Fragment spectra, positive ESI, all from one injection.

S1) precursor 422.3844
MZ=83.0857|INT=5 "C6H11+";
MZ=85.1012|INT=16 "C6H13+";
MZ=87.0442|INT=12 "C4H7O2+";
MZ=89.0598|INT=100;
MZ=95.0856|INT=7 "C7H11+";
MZ=107.0703|INT=9 "C4H11O3+";
MZ=111.1171|INT=10 "C8H15+";
MZ=133.0858|INT=47;
MZ=151.0961|INT=7 "C6H15O4+";
MZ=177.1121|INT=12;
MZ=195.1228|INT=49 "C8H19O5+";
MZ=243.1747|INT=6;
MZ=243.2233|INT=7;
MZ=405.3578|INT=32 "C23H49O5+ loss of NH3"
[M+NH4]+ of C23H48O5; a weak lead is 2-[2-[2-(2-pentadecoxyethoxy)ethoxy]ethoxy]ethanol, CCCCCCCCCCCCCCCOCCOCCOCCOCCO or something close to it. Class: Organooxygen compounds. tR 11.7 min.
Candidates for C23H48O5 [M+NH4]+, with the chance of each: 2-[2-[2-(2-pentadecoxyethoxy)ethoxy]ethoxy]ethanol, CCCCCCCCCCCCCCCOCCOCCOCCOCCO 50% | not listed 50%

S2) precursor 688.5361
MZ=85.1013|INT=12 "C6H13+";
MZ=95.0856|INT=13 "C7H11+";
MZ=99.0804|INT=10 "C6H11O+";
MZ=109.1012|INT=8 "C8H13+";
MZ=113.0960|INT=19 "C7H13O+";
MZ=121.1009|INT=11 "C9H13+";
MZ=139.1117|INT=9 "C9H15O+";
MZ=141.1271|INT=8 "C9H17O+";
MZ=147.1171|INT=9 "C11H15+";
MZ=165.1270|INT=14 "C11H17O+";
MZ=277.2162|INT=100 "C18H29O2+";
MZ=295.2267|INT=80 "C18H31O3+";
MZ=309.2424|INT=100 "C19H33O3+";
MZ=327.2529|INT=15 "C19H35O4+"
C38H74NO9+; most likely C38H70O9 as [M+NH4]+. No structure assigned. This scan alone may not settle the call. tR 11.6 min.

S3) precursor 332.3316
MZ=81.0701|INT=12 "C6H9+";
MZ=87.0442|INT=30;
MZ=89.0598|INT=2;
MZ=91.0543|INT=42 "C7H7+";
MZ=95.0856|INT=4 "C7H11+";
MZ=101.0961|INT=1;
MZ=105.0547|INT=1;
MZ=119.0856|INT=2 "C9H11+";
MZ=137.1325|INT=5 "C10H17+";
MZ=155.1431|INT=2;
MZ=161.1174|INT=30;
MZ=240.2686|INT=26 "C16H34N+ loss of C7H8";
MZ=251.2003|INT=1;
MZ=332.3313|INT=100 "C23H42N+ (precursor)"
[M]+ of C23H42N; a weak lead is Benzyl-dimethyl-tetradecylammonium, CCCCCCCCCCCCCC[N+](C)(C)Cc1ccccc1 or something close to it. tR 10.7 min.
Candidates, with the chance of each: Benzyl-dimethyl-tetradecylammonium, CCCCCCCCCCCCCC[N+](C)(C)Cc1ccccc1 as [M]+ 56% | Piptamine(antibiotic), CCCCCCCCCCCCCCCN(C)Cc1ccccc1 as [M+H]+ 7% | N-benzylhexadecan-1-amine, CCCCCCCCCCCCCCCCNCc1ccccc1 as [M+H]+ 5% | dodecyl-[(4-ethylphenyl)methyl]-dimethylazanium, CCCCCCCCCCCC[N+](C)(C)Cc1ccc(CC)cc1 as [M]+ 3% | not listed 29%

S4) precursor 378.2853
MZ=111.0076|INT=4 "C5H3O3+";
MZ=129.0181|INT=100 "C5H5O4+";
MZ=139.0025|INT=6;
MZ=157.0132|INT=6;
MZ=185.0807|INT=71 "C9H13O4+";
MZ=259.1540|INT=12
C19H40NO6+; most likely C19H36O6 as [M+NH4]+. No structure assigned. tR 10.5 min.

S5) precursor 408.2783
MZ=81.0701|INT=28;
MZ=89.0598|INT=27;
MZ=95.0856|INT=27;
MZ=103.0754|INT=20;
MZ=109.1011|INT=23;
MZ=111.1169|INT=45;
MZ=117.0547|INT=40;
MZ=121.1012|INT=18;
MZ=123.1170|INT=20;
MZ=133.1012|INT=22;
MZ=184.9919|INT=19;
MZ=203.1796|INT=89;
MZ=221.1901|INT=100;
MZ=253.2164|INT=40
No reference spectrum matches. Ranked ion formulas (unconfirmed): C20H42NO5S+ 0.70. Assuming C20H42NO5S+: fragments: 253.2164 C16H29O2+, 221.1901 C15H25O+, 203.1796 C15H23+, 133.1012 C10H13+, 123.1170 C9H15+, 121.1012 C9H13+, 117.0547 C5H9O3+, 111.1169 C8H15+, 109.1011 C8H13+, 103.0754 C5H11O2+, 95.0856 C7H11+, 81.0701 C6H9+. tR 11.1 min.

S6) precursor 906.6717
MZ=81.0702|INT=5 "C6H9+";
MZ=87.0442|INT=7 "C4H7O2+";
MZ=97.0649|INT=8 "C6H9O+";
MZ=99.0803|INT=10 "C6H11O+";
MZ=101.0963|INT=12 "C6H13O+";
MZ=115.0755|INT=41 "C6H11O2+";
MZ=117.0910|INT=100 "C6H13O2+";
MZ=157.1230|INT=7 "C9H17O2+";
MZ=175.1331|INT=43 "C9H19O3+";
MZ=233.1750|INT=16 "C12H25O4+";
MZ=332.3315|INT=5 "C23H42N+";
MZ=370.2480|INT=4;
MZ=430.4405|INT=5 "C30H56N+";
MZ=533.4182|INT=6
[M+NH4]+ of C45H92O16, probably CC(O)COC(C)COC(C)COC(C)COC(C)COC(C)COC(C)COC(C)COC(C)COC(C)COC(C)COC(C)COC(C)COC(C)COC(C)CO. Class: Organooxygen compounds. tR 10.6 min.
Candidates for C45H92O16 [M+NH4]+, with the chance of each: CC(O)COC(C)COC(C)COC(C)COC(C)COC(C)COC(C)COC(C)COC(C)COC(C)COC(C)COC(C)COC(C)COC(C)COC(C)CO 76% | not listed 24%

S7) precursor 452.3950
MZ=85.1014|INT=15 "C6H13+";
MZ=89.0598|INT=100;
MZ=107.0703|INT=2;
MZ=117.0911|INT=2;
MZ=133.0860|INT=74;
MZ=151.0966|INT=7 "C6H15O4+";
MZ=177.1125|INT=12;
MZ=195.1229|INT=5 "C8H19O5+";
MZ=239.1490|INT=64 "C10H23O6+";
MZ=435.3673|INT=9 "C24H51O6+ loss of NH3"
[M+NH4]+ of C24H50O6; probably CCCCCCCCCCCCCCOCCOCCOCCOCCOCCO or a near isomer. Class: Organooxygen compounds. tR 11.3 min.
Candidates for C24H50O6 [M+NH4]+, with the chance of each: CCCCCCCCCCCCCCOCCOCCOCCOCCOCCO 74% | not listed 26%

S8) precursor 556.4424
MZ=85.1013|INT=18 "C6H13+";
MZ=87.0442|INT=5 "C4H7O2+";
MZ=89.0598|INT=100 "C4H9O2+";
MZ=97.1013|INT=4;
MZ=99.1168|INT=2;
MZ=111.1169|INT=3;
MZ=117.0910|INT=6 "C6H13O2+";
MZ=133.0859|INT=52 "C6H13O3+";
MZ=177.1122|INT=17 "C8H17O4+";
MZ=221.1384|INT=3;
MZ=257.2476|INT=6 "C16H33O2+";
MZ=301.2738|INT=4;
MZ=371.2277|INT=4;
MZ=539.4153|INT=6 "C28H59O9+ loss of NH3"
[M+NH4]+ of C28H58O9; a weak lead is Octaethylene glycol monododecyl ether, CCCCCCCCCCCCOCCOCCOCCOCCOCCOCCOCCOCCO or something close to it. Class: Organooxygen compounds. tR 10.9 min.
Candidates for C28H58O9 [M+NH4]+, with the chance of each: Octaethylene glycol monododecyl ether, CCCCCCCCCCCCOCCOCCOCCOCCOCCOCCOCCOCCO 58% | not listed 42%

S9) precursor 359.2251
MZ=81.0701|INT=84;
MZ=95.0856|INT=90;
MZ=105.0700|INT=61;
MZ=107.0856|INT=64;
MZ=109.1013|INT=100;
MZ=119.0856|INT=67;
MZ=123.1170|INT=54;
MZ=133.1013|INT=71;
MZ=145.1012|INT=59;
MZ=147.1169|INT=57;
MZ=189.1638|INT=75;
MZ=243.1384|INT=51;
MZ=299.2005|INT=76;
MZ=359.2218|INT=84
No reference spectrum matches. Ranked ion formulas (unconfirmed): C19H35O4S+ 0.37. Low-mass fragments fit 147.1169 C11H15+, 145.1012 C11H13+, 133.1013 C10H13+, 123.1170 C9H15+, 119.0856 C9H11+, 109.1013 C8H13+, 107.0856 C8H11+, 105.0700 C8H9+, 95.0856 C7H11+, 81.0701 C6H9+. tR 10.5 min.

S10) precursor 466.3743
MZ=85.1012|INT=7 "C6H13+";
MZ=87.0443|INT=5 "C4H7O2+";
MZ=89.0598|INT=23;
MZ=95.0855|INT=4;
MZ=103.0390|INT=7 "C4H7O3+";
MZ=107.0856|INT=4;
MZ=109.1011|INT=3;
MZ=117.0547|INT=100 "C5H9O3+";
MZ=131.0703|INT=8 "C6H11O3+";
MZ=133.0860|INT=17;
MZ=149.0234|INT=3;
MZ=161.0807|INT=7 "C7H13O4+";
MZ=267.1437|INT=20 "C11H23O7+";
MZ=331.2036|INT=5
[M+NH4]+ of C24H48O7; a weak lead is CCCCCCCCCCCCCOCCOCCOCCOCCOCC(=O)OC or something close to it. Class: Carboxylic acids and derivatives. tR 11.3 min.
Candidates for C24H48O7 [M+NH4]+, with the chance of each: CCCCCCCCCCCCCOCCOCCOCCOCCOCC(=O)OC 60% | not listed 40%

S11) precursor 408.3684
MZ=85.1013|INT=18 "C6H13+";
MZ=89.0597|INT=100;
MZ=95.0855|INT=6 "C7H11+";
MZ=97.1012|INT=6 "C7H13+";
MZ=107.0703|INT=10 "C4H11O3+";
MZ=111.1167|INT=8 "C8H15+";
MZ=117.0544|INT=7 "C5H9O3+";
MZ=133.0859|INT=40;
MZ=151.0960|INT=7 "C6H15O4+";
MZ=177.1123|INT=7;
MZ=186.1274|INT=20;
MZ=195.1225|INT=34 "C8H19O5+";
MZ=229.1587|INT=15;
MZ=391.3419|INT=32 "C22H47O5+ loss of NH3"
[M+NH4]+ of C22H46O5; a weak lead is 2-[2-[2-(2-tetradecoxyethoxy)ethoxy]ethoxy]ethanol, CCCCCCCCCCCCCCOCCOCCOCCOCCO or something close to it. tR 11.4 min.
Candidates for C22H46O5 [M+NH4]+, with the chance of each: 2-[2-[2-(2-tetradecoxyethoxy)ethoxy]ethoxy]ethanol, CCCCCCCCCCCCCCOCCOCCOCCOCCO 66% | not listed 34%

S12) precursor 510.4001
MZ=81.0701|INT=9 "C6H9+";
MZ=85.1013|INT=13 "C6H13+";
MZ=89.0599|INT=41 "C4H9O2+";
MZ=95.0856|INT=13 "C7H11+";
MZ=111.1167|INT=9 "C8H15+";
MZ=117.0547|INT=100 "C5H9O3+";
MZ=133.0861|INT=18 "C6H13O3+";
MZ=149.0601|INT=17 "C9H9O2+";
MZ=157.0862|INT=13 "C8H13O3+";
MZ=161.0811|INT=11 "C7H13O4+";
MZ=177.1126|INT=10 "C8H17O4+";
MZ=216.9819|INT=26;
MZ=309.2776|INT=9;
MZ=311.1700|INT=13 "C13H27O8+"
C26H56NO8+; most likely C26H52O8 as [M+NH4]+. No structure assigned. This scan alone may not settle the call. tR 11.3 min.
Candidates for C26H52O8 [M+NH4]+, with the chance of each: CCCCCCCCCCCCCOCCOCCOCCOCCOCCOCC(=O)OC 13% | CCCCCCCCCCCCOCCOCCOCCOCCOCCOCCC(=O)OC 3% | not listed 84%

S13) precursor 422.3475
MZ=85.1013|INT=11 "C6H13+";
MZ=87.0441|INT=6 "C4H7O2+";
MZ=89.0598|INT=21;
MZ=117.0546|INT=100 "C5H9O3+";
MZ=133.0858|INT=7;
MZ=135.0651|INT=2;
MZ=161.0811|INT=3;
MZ=163.0968|INT=7 "C7H15O4+";
MZ=195.1224|INT=5 "C8H19O5+";
MZ=223.1178|INT=16 "C9H19O6+";
MZ=391.3420|INT=6
[M+NH4]+ of C22H44O6; a weak lead is methyl 2-[2-[2-(2-tridecoxyethoxy)ethoxy]ethoxy]acetate, CCCCCCCCCCCCCOCCOCCOCCOCC(=O)OC or something close to it. Class: Carboxylic acids and derivatives. tR 11.4 min.
Candidates for C22H44O6 [M+NH4]+, with the chance of each: methyl 2-[2-[2-(2-tridecoxyethoxy)ethoxy]ethoxy]acetate, CCCCCCCCCCCCCOCCOCCOCCOCC(=O)OC 62% | not listed 38%

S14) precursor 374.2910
MZ=81.0701|INT=16 "C6H9+";
MZ=93.0699|INT=12 "C7H9+";
MZ=95.0856|INT=19 "C7H11+";
MZ=99.0806|INT=31 "C6H11O+";
MZ=107.0856|INT=18 "C8H11+";
MZ=109.1012|INT=12 "C8H13+";
MZ=149.0963|INT=12 "C10H13O+";
MZ=165.1276|INT=90 "C11H17O+";
MZ=167.1068|INT=11 "C10H15O2+";
MZ=239.1643|INT=18;
MZ=261.2215|INT=14 "C18H29O+";
MZ=289.2165|INT=49 "C19H29O2+ loss of CH11NO3";
MZ=307.2270|INT=96 "C19H31O3+ loss of CH9NO2";
MZ=321.2426|INT=100 "C20H33O3+ loss of 2 H2O + NH3"
Ion formula probably C20H40NO5+. tR 10.5 min.

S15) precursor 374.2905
MZ=81.0701|INT=26 "C6H9+";
MZ=93.0699|INT=22 "C7H9+";
MZ=95.0856|INT=19 "C7H11+";
MZ=97.0285|INT=20 "C5H5O2+";
MZ=115.1118|INT=55 "C7H15O+";
MZ=121.1012|INT=44 "C9H13+";
MZ=131.0855|INT=37 "C10H11+";
MZ=149.0961|INT=98 "C10H13O+";
MZ=167.1067|INT=100 "C10H15O2+";
MZ=191.1641|INT=83 "C10H23O3+";
MZ=195.1380|INT=18 "C12H19O2+";
MZ=289.2165|INT=30 "C19H29O2+ loss of CH11NO3";
MZ=297.1980|INT=23;
MZ=343.2037|INT=36
Ion formula probably C20H40NO5+. tR 11.0 min.

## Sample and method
Source given for the study: environmental samples
Mass spectrometer: Q Exactive
Preparation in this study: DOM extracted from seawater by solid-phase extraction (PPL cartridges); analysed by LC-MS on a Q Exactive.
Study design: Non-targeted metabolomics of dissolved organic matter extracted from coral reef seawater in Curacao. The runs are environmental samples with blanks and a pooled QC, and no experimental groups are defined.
Run details: extract: solid-phase extraction (PPL); method: Q Exactive LC-MS; material: coral reef seawater dissolved organic matter; setting: coral reef
Project: DOM - Curacao Coral Reef
